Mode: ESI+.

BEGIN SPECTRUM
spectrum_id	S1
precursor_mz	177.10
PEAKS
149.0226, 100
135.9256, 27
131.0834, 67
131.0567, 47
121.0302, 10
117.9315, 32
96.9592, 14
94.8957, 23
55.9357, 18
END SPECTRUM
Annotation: Reads as inorganic or metal-containing ion. This scan alone may not settle the call. (p = 0.78). Observed at 387 s.

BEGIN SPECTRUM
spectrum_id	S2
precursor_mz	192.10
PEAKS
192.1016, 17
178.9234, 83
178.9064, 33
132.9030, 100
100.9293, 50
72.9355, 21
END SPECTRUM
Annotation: Reads as inorganic or metal-containing ion. This scan alone may not settle the call. (p = 0.78). Observed at 387 s.

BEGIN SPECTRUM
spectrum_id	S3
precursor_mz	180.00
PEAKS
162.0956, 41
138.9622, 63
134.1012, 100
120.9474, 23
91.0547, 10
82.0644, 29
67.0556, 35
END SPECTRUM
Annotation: Reads as inorganic or metal-containing ion. This scan alone may not settle the call. (p = 0.78). Observed at 388 s.

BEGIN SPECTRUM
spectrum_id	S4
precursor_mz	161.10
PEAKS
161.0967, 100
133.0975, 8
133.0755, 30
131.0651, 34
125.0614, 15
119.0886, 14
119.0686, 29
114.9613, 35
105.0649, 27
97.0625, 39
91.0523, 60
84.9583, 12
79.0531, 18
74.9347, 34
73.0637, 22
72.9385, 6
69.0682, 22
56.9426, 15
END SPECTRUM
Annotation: Reads as inorganic or metal-containing ion. This scan alone may not settle the call. (p = 0.78). Observed at 387 s.

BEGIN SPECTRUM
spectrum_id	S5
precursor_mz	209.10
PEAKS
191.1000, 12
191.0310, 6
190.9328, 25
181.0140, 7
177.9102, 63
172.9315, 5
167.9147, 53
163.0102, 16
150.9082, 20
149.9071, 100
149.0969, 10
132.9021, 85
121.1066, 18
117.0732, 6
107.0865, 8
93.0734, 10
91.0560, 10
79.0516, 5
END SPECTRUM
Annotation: Reads as inorganic or metal-containing ion. (p = 0.80) The spectrum may be mixed. Observed at 388 s.

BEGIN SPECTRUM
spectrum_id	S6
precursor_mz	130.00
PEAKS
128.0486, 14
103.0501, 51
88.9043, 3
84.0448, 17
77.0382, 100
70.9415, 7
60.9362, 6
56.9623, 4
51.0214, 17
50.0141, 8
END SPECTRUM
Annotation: Reads as inorganic or metal-containing ion. This scan alone may not settle the call. (p = 0.78). Observed at 388 s.

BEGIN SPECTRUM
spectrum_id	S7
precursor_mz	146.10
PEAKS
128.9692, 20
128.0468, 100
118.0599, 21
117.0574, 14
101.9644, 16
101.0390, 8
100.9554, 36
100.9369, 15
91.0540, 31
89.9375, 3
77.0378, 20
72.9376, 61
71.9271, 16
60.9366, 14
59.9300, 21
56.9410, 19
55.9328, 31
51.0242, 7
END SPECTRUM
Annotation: Reads as inorganic or metal-containing ion. This scan alone may not settle the call. (p = 0.78). Observed at 387 s.

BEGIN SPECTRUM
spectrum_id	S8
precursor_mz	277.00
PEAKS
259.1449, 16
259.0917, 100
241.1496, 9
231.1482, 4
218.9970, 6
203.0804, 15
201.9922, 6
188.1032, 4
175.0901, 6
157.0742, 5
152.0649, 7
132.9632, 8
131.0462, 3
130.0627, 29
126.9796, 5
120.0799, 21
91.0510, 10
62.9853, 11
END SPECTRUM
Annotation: Reads as inorganic or metal-containing ion. This scan alone may not settle the call. (p = 0.78). Observed at 388 s.

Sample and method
Organism or sample type: Mus musculus
Mass spectrometer: ABI Sciex 5600 TripleTOF
Sample: treatment: none (chow diet); genotype: wild type; material: serum; chromatography: Reversed phase; ACQUITY UPLC BEH C18 (100 x 2.1mm,1.7um)
Study: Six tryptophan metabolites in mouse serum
